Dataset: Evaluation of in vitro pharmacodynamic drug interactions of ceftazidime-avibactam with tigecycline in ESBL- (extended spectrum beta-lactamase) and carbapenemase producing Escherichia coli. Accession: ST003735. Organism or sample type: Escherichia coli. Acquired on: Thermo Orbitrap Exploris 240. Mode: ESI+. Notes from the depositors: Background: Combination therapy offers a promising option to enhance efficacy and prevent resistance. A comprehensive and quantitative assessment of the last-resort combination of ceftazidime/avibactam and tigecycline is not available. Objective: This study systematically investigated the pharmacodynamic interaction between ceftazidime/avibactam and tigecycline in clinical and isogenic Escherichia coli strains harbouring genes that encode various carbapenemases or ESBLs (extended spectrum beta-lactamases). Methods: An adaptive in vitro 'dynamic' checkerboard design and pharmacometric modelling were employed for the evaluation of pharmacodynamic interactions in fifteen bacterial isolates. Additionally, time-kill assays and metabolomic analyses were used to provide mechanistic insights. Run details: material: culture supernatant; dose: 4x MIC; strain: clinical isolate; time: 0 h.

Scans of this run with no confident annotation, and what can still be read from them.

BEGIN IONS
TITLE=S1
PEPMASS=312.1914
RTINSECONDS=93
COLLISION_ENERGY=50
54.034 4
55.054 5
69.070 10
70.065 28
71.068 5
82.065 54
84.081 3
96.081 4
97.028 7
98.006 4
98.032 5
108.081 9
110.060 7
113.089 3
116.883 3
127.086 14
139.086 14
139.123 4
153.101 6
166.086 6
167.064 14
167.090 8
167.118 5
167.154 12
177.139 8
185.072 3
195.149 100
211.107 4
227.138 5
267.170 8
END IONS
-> Ion formula probably C15H26N3O4+.
Peaks: 267.170: C14H23N2O3+ (loss of CH3NO) | 227.138: C11H19N2O3+ (loss of C4H7NO) | 195.149: C11H19N2O+ | 177.139: C11H17N2+ | 167.154: C10H19N2+ | 167.118: C9H15N2O+ | 166.086: C9H12NO2+ | 153.101: C8H13N2O+ | 139.086: C7H11N2O+ | 127.086: C6H11N2O+ | 110.060: C6H8NO+ | 108.081: C7H10N+ | 97.028: C5H5O2+ | 96.081: C6H10N+ | 82.065: C5H8N+ | 70.065: C4H8N+ | 69.070: C5H9+ | 55.054: C4H7+ | 54.034: C3H4N+

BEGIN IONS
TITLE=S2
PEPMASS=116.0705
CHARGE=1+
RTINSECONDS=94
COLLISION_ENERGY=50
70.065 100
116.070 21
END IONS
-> Ion C5H10NO2+, likely [M+H]+ of C5H9NO2; structure open. This scan alone may not settle the call.
Structure candidates for C5H9NO2 [M+H]+, most likely first: Proline, O=C(O)C1CCCN1, p=33% | other, p=67%
Peaks: 116.070: C5H10NO2+ (precursor) | 70.065: C4H8N+ (loss of CH2O2)

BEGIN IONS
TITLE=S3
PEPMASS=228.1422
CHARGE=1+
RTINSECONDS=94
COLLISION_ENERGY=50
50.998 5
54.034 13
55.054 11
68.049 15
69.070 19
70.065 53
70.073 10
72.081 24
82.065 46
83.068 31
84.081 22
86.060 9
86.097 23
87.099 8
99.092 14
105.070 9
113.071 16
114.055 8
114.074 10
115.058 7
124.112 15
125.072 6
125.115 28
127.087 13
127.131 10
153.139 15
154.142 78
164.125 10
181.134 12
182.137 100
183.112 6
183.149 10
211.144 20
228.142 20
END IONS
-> Ion C11H19N2O3+, likely [M+H]+ of C11H18N2O3; structure open. The selected precursor is its M+1 isotope peak.

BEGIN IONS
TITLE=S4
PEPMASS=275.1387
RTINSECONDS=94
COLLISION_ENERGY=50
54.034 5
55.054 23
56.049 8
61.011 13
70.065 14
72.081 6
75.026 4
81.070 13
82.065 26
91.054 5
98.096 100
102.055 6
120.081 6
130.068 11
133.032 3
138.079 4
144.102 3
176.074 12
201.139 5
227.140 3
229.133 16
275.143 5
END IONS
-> Ion C15H19N2O3+, likely [M+H]+ of C15H18N2O3; structure open. This scan alone may not settle the call. The spectrum may be mixed.
Peaks: 229.133: C14H17N2O+ (loss of CH2O2) | 201.139: C13H17N2+ (loss of C2H2O3) | 120.081: C8H10N+ | 102.055: C4H8NO2+ | 98.096: C6H12N+ | 91.054: C7H7+ | 82.065: C5H8N+ | 81.070: C6H9+ | 72.081: C4H10N+ | 70.065: C4H8N+ | 56.049: C3H6N+ | 55.054: C4H7+ | 54.034: C3H4N+

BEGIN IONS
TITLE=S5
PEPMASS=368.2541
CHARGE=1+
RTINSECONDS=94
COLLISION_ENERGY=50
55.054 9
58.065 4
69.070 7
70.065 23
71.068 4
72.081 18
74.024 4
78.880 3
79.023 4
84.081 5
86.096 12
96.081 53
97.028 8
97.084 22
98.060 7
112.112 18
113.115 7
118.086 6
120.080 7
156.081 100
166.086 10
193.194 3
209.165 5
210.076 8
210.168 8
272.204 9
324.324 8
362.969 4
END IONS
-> Ion C19H34N3O4+, likely [M+H]+ of C19H33N3O4; structure open. This scan alone may not settle the call.
Peaks: 210.076: C10H12NO4+ | 209.165: C12H21N2O+ | 166.086: C9H12NO2+ | 156.081: C11H10N+ | 120.080: C8H10N+ | 118.086: C5H12NO2+ | 112.112: C7H14N+ | 98.060: C5H8NO+ | 97.028: C5H5O2+ | 96.081: C6H10N+ | 86.096: C5H12N+ | 84.081: C5H10N+ | 72.081: C4H10N+ | 70.065: C4H8N+ | 69.070: C5H9+ | 58.065: C3H8N+ | 55.054: C4H7+

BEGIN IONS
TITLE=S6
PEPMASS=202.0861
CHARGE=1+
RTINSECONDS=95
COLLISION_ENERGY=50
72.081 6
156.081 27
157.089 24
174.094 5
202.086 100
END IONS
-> Ion C12H12NO2+, likely [M+H]+ of C12H11NO2; structure open.
Structure candidates for C12H11NO2 [M+H]+, most likely first: 2-quinolin-6-ylpropanoic acid, CC(C(=O)O)c1ccc2ncccc2c1, p=13% | 2-(4-pyrrol-1-ylphenyl)acetic acid, O=C(O)Cc1ccc(-n2cccc2)cc1, p=4% | other, p=83%
Peaks: 202.086: C12H12NO2+ (precursor) | 157.089: C11H11N+• | 156.081: C11H10N+ (loss of CH2O2)

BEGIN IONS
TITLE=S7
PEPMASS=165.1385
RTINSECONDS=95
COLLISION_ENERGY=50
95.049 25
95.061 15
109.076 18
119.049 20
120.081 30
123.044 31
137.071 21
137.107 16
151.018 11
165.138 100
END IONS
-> Ion formula probably C10H17N2+.

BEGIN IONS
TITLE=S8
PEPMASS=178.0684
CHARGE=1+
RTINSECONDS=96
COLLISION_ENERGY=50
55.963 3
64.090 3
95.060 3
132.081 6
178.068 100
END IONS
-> The ion is C10H12NS+. This scan alone may not settle the call.

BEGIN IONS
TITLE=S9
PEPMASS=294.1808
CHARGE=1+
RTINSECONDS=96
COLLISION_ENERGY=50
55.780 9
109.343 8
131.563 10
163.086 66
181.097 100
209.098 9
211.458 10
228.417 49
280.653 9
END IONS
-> Ion C15H24N3O3+, likely [M+H]+ of C15H23N3O3; structure open.
Peaks: 181.097: C9H13N2O2+ | 163.086: C9H11N2O+

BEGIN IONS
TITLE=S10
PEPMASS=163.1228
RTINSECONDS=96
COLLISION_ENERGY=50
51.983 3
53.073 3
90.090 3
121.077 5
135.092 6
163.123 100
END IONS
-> Ion C10H15N2+, likely [M+H]+ of C10H14N2; structure open.
Peaks: 163.123: C10H15N2+ (precursor) | 135.092: C8H11N2+ (loss of C2H4) | 121.077: C7H9N2+ (loss of C3H6)

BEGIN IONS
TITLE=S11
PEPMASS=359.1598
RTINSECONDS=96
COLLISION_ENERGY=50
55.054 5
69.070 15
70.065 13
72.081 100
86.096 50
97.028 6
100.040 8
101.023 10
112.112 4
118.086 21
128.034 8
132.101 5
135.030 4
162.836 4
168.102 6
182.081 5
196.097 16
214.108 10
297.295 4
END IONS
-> Ion C19H23N2O5+, likely [M+H]+ of C19H22N2O5; structure open. Likely class: Carboxylic acids and derivatives. This scan alone may not settle the call. The spectrum may be mixed.
Peaks: 214.108: C10H16NO4+ | 196.097: C10H14NO3+ | 182.081: C9H12NO3+ | 168.102: C9H14NO2+ | 132.101: C6H14NO2+ | 128.034: C5H6NO3+ | 118.086: C5H12NO2+ | 101.023: C4H5O3+ | 100.040: C4H6NO2+ | 97.028: C5H5O2+ | 86.096: C5H12N+ | 72.081: C4H10N+ | 70.065: C4H8N+ | 69.070: C5H9+ | 55.054: C4H7+

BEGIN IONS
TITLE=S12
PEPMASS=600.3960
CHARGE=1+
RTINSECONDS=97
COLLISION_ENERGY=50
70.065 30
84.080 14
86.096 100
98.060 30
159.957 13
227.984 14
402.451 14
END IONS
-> Low-mass fragments fit 98.060 C5H8NO+, 86.096 C5H12N+, 84.080 C5H10N+, 70.065 C4H8N+. Often a marker: 86.096 (leucine or isoleucine immonium), 70.065 (proline immonium); isomers are possible. No confident formula. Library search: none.

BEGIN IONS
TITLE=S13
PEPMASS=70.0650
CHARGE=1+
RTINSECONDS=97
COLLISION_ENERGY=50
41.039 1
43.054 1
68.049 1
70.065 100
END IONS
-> The ion is C4H8N+.
Peaks: 70.065: C4H8N+ (precursor) | 43.054: C3H7+ (loss of HCN) | 41.039: C3H5+ (loss of CH3N)

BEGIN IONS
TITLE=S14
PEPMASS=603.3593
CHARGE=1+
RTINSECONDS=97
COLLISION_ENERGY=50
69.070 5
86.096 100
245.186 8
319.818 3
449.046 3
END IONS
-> Low-mass fragments fit 86.096 C5H12N+. Often a marker: 86.096 (leucine or isoleucine immonium); isomers are possible. Formula candidates: C28H51N4O10+ (score 0.48, explains 81%). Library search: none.

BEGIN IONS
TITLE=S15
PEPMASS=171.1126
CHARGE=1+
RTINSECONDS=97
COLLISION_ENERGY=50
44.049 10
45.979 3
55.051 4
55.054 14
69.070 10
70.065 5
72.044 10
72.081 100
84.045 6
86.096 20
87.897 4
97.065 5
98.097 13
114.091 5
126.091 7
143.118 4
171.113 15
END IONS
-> The ion is C8H15N2O2+. This scan alone may not settle the call.
Peaks: 171.113: C8H15N2O2+ (precursor) | 126.091: C7H12NO+ (loss of CH3NO) | 114.091: C6H12NO+ (loss of C2H3NO) | 98.097: C6H12N+ (loss of C2H3NO2) | 97.065: C6H9O+ (loss of C2H6N2O) | 86.096: C5H12N+ (loss of C3H3NO2) | 84.045: C4H6NO+ (loss of C4H9NO) | 72.081: C4H10N+ (loss of C4H5NO2) | 72.044: C3H6NO+ (loss of C5H9NO) | 70.065: C4H8N+ | 69.070: C5H9+ | 55.054: C4H7+ | 44.049: C2H6N+

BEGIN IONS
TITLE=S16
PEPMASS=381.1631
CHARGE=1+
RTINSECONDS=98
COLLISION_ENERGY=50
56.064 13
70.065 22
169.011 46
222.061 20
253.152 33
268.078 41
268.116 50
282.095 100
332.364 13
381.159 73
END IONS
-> Low-mass fragments fit 70.065 C4H8N+. Often a marker: 70.065 (proline immonium); isomers are possible. Formula candidates: C16H26N2NaO7+ (score 0.19, explains 74%). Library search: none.
